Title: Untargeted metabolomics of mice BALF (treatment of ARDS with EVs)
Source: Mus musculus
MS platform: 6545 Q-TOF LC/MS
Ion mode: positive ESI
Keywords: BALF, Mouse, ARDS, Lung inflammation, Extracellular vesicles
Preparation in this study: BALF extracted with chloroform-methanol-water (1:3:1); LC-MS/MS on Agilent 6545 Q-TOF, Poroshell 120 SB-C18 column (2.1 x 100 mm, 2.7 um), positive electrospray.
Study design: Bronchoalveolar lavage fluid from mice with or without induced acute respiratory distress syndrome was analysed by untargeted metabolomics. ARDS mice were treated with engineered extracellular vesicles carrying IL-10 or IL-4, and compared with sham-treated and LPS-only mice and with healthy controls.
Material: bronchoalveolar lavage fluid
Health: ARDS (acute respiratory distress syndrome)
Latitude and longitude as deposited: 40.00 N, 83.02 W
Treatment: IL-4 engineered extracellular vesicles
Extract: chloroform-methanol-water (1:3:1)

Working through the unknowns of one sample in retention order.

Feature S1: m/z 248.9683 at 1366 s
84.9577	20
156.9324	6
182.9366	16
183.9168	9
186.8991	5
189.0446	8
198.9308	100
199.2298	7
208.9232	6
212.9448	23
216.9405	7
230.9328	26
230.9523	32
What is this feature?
Reads as inorganic or metal-containing ion.

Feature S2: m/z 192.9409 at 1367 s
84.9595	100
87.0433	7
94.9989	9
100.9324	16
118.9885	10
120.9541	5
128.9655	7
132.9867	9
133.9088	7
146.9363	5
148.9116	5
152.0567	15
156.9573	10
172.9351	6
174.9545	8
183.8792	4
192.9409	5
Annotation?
Reads as inorganic or metal-containing ion.

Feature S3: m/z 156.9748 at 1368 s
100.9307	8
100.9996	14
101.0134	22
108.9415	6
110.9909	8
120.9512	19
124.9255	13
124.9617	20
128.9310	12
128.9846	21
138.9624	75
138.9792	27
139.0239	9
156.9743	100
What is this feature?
Reads as inorganic or metal-containing ion.

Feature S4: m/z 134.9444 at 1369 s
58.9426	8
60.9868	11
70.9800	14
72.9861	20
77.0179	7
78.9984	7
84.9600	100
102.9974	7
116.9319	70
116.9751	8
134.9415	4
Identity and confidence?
Reads as inorganic or metal-containing ion.

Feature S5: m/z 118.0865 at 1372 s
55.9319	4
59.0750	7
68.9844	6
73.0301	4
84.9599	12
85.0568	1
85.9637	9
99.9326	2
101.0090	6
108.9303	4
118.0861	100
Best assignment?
Tentative composition C5H12NO2+.

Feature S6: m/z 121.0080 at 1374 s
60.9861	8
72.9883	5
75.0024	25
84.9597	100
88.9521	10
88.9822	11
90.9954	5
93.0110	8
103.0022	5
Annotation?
Reads as inorganic or metal-containing ion.

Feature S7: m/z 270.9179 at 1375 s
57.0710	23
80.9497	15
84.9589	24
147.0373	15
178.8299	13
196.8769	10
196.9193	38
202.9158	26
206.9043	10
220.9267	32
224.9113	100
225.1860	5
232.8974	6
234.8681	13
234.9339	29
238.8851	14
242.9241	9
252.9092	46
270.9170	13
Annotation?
Reads as inorganic or metal-containing ion.

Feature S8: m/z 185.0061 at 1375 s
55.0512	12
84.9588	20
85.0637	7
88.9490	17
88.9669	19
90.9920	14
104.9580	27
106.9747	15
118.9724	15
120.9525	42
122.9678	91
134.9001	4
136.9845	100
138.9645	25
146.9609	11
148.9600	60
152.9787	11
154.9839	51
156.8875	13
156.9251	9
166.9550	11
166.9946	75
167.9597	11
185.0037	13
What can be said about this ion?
Reads as inorganic or metal-containing ion.
